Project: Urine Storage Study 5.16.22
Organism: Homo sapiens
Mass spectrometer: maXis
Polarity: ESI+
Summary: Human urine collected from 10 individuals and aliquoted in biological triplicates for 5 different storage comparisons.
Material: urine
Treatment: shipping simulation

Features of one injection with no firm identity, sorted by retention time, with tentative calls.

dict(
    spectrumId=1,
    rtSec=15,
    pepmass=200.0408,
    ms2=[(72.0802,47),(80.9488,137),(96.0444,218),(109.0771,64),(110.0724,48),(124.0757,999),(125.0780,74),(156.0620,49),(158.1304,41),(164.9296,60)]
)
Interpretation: Formula: undetermined. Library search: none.

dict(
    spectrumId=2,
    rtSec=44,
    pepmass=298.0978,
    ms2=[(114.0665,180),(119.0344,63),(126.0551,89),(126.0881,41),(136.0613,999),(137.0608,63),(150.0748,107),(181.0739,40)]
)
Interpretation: Likely 5'-methylthioadenosine, CSCC1OC(n2cnc3c(N)ncnc32)C(O)C1O or a close isomer (C11H15N5O3S, [M+H]+).
Possible structures for C11H15N5O3S [M+H]+ (probability): 5'-methylthioadenosine, CSCC1OC(n2cnc3c(N)ncnc32)C(O)C1O (0.38); none of these (0.62)
Peaks: 114.0665: C4H8N3O+; 119.0344: C5H3N4+; 126.0551: C6H8NO2+; 136.0613: C5H6N5+

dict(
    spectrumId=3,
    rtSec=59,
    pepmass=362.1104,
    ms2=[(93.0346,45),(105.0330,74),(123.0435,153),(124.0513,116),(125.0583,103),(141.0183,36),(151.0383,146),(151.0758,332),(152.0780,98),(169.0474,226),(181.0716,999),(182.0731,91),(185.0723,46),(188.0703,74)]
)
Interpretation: Formula: undetermined. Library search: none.

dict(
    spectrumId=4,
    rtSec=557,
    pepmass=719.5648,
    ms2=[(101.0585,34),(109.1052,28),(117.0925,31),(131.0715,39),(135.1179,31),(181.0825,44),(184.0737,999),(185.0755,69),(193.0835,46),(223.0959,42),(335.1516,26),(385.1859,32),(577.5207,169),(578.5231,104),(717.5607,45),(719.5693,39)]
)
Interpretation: Likely formula C39H79N2O7P ([M+H]+, ion C39H80N2O7P+).
Peaks: 184.0737: C5H15NO4P+; 223.0959: C12H15O4+; 719.5693: precursor

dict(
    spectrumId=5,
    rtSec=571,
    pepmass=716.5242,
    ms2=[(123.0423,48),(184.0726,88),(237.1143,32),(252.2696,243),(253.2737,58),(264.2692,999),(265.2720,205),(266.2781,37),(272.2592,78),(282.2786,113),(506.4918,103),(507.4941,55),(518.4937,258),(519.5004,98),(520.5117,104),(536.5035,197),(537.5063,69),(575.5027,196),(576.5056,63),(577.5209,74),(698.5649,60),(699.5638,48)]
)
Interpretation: Ion formula probably C39H75NO8P+. Class: Glycerophospholipids. This scan alone may not settle the call.
Peaks: 184.0726: C5H15NO4P+; 252.2696: C17H34N+; 264.2692: C18H34N+; 272.2592: C16H34NO2+; 282.2786: C18H36NO+; 506.4918: C33H64NO2+; 507.4941: C37H63+; 518.4937: C34H64NO2+; 536.5035: C34H66NO3+; 575.5027: C37H67O4+; 577.5209: C37H69O4+
